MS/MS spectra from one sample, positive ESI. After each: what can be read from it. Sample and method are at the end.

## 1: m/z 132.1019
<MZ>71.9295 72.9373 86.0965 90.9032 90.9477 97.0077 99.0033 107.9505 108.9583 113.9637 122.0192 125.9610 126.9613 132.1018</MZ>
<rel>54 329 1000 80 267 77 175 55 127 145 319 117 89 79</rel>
[M+H]+ of C6H13NO2; a weak lead is Leucine, CC(C)CC(N)C(=O)O or something close to it. Some main peaks are unassigned, so the spectrum may be mixed. RT = 2.4 min

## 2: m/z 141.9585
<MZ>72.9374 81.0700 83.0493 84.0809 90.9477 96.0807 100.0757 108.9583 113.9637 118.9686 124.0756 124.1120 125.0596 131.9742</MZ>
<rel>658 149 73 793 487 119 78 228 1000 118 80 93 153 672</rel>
Likely inorganic or metal-containing ion. RT = 2.4 min

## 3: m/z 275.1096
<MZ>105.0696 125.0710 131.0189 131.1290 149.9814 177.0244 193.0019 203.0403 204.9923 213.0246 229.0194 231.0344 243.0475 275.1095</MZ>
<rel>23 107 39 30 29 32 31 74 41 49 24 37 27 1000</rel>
The ion is C10H20NaO7+. This scan alone may not settle the call. RT = 2.4 min

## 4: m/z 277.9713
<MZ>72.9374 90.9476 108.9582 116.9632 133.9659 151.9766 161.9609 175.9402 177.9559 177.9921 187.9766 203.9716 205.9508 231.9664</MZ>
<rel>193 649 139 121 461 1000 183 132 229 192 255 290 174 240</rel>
Likely inorganic or metal-containing ion. RT = 2.4 min

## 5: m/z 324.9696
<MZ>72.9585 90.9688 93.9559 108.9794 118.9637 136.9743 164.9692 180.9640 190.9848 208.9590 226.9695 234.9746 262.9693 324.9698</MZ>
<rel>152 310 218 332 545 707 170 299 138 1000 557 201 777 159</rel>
Likely inorganic or metal-containing ion. RT = 2.5 min

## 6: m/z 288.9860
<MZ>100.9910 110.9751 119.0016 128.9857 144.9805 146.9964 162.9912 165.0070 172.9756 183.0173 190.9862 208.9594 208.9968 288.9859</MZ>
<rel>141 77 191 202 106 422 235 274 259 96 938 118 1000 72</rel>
Likely metal adduct ion. RT = 2.5 min

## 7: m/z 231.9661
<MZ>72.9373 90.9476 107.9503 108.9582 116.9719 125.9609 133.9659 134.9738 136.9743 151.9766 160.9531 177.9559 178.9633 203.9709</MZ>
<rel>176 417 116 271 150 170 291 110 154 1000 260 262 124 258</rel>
Likely inorganic or metal-containing ion. RT = 2.5 min

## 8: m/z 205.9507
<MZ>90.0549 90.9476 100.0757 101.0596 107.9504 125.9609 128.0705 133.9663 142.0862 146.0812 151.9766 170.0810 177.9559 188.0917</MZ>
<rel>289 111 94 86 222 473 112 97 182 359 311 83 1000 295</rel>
Reads as iron adduct ion (FeC4H6O6+). RT = 2.5 min

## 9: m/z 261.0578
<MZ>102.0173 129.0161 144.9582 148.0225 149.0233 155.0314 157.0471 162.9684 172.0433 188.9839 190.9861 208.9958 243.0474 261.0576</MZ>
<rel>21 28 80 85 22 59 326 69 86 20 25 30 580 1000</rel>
Ion C8H14NaO8+, likely [M+Na]+ of C8H14O8; structure open. This scan alone may not settle the call. RT = 2.5 min.
Peaks: 129.0161 C3H6NaO4+; 155.0314 C5H8NaO4+; 157.0471 C5H10NaO4+; 243.0474 C8H12NaO7+ (loss of H2O); 261.0576 C8H14NaO8+ (precursor)
Ranked candidates for C8H14O8 [M+Na]+: 3-Deoxy-manno-oct-2-ulosonic acid, O=C(O)C1(O)CC(O)C(O)C(C(O)CO)O1, p=13%; CC(O)C(O)C(O)C(O)C(O)C(=O)C(=O)O (in silico), p=8%; O=C(O)C1(O)CC(O)C(C(O)C(O)CO)O1, p=5%; something else, p=74%

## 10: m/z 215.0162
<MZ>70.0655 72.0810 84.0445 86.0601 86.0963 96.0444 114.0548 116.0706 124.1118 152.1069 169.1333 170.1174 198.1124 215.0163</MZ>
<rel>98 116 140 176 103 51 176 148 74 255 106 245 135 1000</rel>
Likely inorganic or metal-containing ion. This scan alone may not settle the call. RT = 2.5 min

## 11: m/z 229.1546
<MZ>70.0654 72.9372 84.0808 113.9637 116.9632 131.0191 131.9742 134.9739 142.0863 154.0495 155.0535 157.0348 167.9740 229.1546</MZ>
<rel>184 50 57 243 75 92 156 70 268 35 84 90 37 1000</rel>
Tentative composition C11H21N2O3+. RT = 2.5 min

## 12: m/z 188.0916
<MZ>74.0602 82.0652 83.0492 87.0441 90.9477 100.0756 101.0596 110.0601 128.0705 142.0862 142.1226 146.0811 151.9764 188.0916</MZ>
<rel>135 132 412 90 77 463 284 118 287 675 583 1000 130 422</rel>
Ion C8H14NO4+, likely [M+H]+ of C8H13NO4; structure open. RT = 2.6 min.
Peaks: 74.0602 C3H8NO+; 82.0652 C5H8N+; 83.0492 C5H7O+; 87.0441 C4H7O2+; 100.0756 C5H10NO+ (loss of C3H4O3); 101.0596 C5H9O2+ (loss of C3H5NO2); 110.0601 C6H8NO+ (loss of C2H6O3); 128.0705 C6H10NO2+ (loss of C2H4O2); 142.0862 C7H12NO2+ (loss of CH2O2); 146.0811 C6H12NO3+ (loss of C2H2O); 188.0916 C8H14NO4+ (precursor)

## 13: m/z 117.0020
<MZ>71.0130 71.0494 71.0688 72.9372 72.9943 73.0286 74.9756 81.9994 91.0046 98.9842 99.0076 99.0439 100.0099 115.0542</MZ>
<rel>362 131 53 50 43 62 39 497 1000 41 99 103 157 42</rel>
Fragments with one fitting formula: 71.0130 C3H3O2+. RT = 2.6 min

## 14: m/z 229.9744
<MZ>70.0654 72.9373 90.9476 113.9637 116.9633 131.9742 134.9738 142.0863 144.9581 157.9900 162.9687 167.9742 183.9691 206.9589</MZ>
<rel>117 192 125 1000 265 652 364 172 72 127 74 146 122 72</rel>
Likely inorganic or metal-containing ion. RT = 2.6 min

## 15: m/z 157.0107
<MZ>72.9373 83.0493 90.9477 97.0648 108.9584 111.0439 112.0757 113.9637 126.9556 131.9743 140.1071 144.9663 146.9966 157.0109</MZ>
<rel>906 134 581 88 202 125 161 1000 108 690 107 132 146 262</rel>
Likely inorganic or metal-containing ion. RT = 2.6 min

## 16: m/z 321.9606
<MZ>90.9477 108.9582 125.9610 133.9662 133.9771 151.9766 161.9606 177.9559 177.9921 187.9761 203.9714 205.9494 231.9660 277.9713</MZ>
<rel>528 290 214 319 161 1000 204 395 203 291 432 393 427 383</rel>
Likely inorganic or metal-containing ion. RT = 2.6 min

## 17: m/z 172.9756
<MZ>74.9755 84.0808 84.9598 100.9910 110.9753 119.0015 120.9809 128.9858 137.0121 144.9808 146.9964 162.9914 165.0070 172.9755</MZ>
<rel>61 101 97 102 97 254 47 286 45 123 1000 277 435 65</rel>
Reads as calcium adduct ion (CaC4H5O5+). RT = 2.6 min

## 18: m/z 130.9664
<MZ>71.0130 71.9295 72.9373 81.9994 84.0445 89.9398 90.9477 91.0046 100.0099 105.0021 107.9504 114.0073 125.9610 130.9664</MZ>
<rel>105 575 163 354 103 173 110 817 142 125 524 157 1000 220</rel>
Reads as iron adduct ion (FeC2H5NO2+). RT = 2.6 min

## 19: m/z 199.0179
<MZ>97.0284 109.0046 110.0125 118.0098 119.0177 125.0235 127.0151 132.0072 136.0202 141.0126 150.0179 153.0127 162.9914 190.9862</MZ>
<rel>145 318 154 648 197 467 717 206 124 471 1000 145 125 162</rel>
Neutral losses: CH2O2 to 153.0127. Fragments with one fitting formula: 125.0235 C6H5O3+, 97.0284 C5H5O2+. RT = 2.7 min

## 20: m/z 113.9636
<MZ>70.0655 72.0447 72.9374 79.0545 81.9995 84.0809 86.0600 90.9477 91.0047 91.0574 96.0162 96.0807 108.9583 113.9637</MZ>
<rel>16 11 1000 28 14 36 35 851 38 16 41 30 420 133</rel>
Reads as iron adduct ion (FeC2H4NO+). RT = 2.7 min

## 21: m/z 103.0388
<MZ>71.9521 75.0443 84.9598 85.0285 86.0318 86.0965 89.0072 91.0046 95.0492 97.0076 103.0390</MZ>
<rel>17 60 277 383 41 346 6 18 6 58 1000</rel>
Neutral losses: H2O to 85.0285, CO to 75.0443. Fragments with one fitting formula: 85.0285 C4H5O2+, 75.0443 C3H7O2+. RT = 2.7 min

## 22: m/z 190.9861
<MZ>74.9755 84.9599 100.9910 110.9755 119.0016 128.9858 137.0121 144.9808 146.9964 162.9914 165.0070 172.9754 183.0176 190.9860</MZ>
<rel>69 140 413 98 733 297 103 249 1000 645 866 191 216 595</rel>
Reads as calcium adduct ion (CaC4H7O6+). RT = 2.7 min

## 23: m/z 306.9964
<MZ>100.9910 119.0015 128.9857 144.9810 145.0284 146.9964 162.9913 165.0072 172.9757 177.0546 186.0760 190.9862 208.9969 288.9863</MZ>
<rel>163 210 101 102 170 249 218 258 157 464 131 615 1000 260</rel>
Reads as calcium adduct ion (CaC8H11O10+). RT = 2.8 min

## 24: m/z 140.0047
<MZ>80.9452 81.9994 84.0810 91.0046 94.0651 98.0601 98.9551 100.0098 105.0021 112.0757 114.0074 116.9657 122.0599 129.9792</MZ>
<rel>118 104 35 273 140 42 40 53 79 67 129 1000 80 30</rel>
Unknown. RT = 2.8 min

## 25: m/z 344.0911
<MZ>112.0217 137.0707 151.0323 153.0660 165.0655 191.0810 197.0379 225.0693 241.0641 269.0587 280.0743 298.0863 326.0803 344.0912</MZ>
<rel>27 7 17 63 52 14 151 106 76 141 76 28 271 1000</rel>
Ion C13H18N3O6S+, likely [M+H]+ of C13H17N3O6S; structure open. RT = 2.8 min.
Peaks: 112.0217 C5H6NS+; 151.0323 C7H7N2S+; 153.0660 C7H9N2O2+; 165.0655 C8H9N2O2+; 191.0810 C10H11N2O2+; 197.0379 C8H9N2O2S+; 225.0693 C10H13N2O2S+; 241.0641 C10H13N2O3S+; 269.0587 C11H13N2O4S+ (loss of C2H5NO2); 280.0743 C12H14N3O3S+ (loss of CH2O2 + H2O); 298.0863 C12H16N3O4S+ (loss of CH2O2); 326.0803 C13H16N3O5S+ (loss of H2O); 344.0912 C13H18N3O6S+ (precursor)

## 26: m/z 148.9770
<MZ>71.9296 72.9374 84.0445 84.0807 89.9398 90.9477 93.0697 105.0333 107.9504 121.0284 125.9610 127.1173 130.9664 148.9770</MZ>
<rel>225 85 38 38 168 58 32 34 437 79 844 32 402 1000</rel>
Reads as iron adduct ion (FeC2H7NO3+). RT = 2.8 min

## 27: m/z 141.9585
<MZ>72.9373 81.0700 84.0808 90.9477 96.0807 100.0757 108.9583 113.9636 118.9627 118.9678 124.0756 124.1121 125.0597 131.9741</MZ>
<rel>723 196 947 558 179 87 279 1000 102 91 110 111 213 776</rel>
Likely inorganic or metal-containing ion. RT = 2.8 min

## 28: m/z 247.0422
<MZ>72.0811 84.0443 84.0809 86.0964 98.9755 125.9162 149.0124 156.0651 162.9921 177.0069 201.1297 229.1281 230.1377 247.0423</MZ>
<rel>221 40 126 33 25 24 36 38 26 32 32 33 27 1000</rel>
Fragments with one fitting formula: 84.0443 C4H6NO+. Possible markers: 84.0443 (glutamate or glutamine fragment). RT = 2.8 min

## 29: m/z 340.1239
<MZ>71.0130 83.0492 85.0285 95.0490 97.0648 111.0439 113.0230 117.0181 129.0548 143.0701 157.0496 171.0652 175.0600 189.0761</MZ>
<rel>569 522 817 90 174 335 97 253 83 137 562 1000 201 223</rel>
Ion C12H22NO10+, likely [M+NH4]+ of C12H18O10; structure open. RT = 2.8 min.
Peaks: 71.0130 C3H3O2+; 83.0492 C5H7O+; 85.0285 C4H5O2+; 95.0490 C6H7O+; 97.0648 C6H9O+; 111.0439 C6H7O2+; 113.0230 C5H5O3+; 117.0181 C4H5O4+; 129.0548 C6H9O3+; 143.0701 C7H11O3+; 157.0496 C7H9O4+; 171.0652 C8H11O4+; 175.0600 C7H11O5+; 189.0761 C8H13O5+
Ranked candidates for C12H18O10 [M+NH4]+: Lepidimoic acid, CC1OC(O)C(OC2OC(C(=O)O)=CC(O)C2O)C(O)C1O, p=17%; CC(O)C(O)C(O)C(C=O)OC1OC(C(=O)O)=CC(O)C1O, p=3%; something else, p=80%

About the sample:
Organism or sample type: Solanum lycopersicum
MS platform: Q Exactive
Preparation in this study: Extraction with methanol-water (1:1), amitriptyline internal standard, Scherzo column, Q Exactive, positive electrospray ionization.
This injection: time: 48h; material: Seedling; extract: methanol-water (1:1); method: Scherzo column, positive ESI, Q Exactive
Project: Tomato Endophyte Positive Mode
Keywords: Tomato, Endophyte
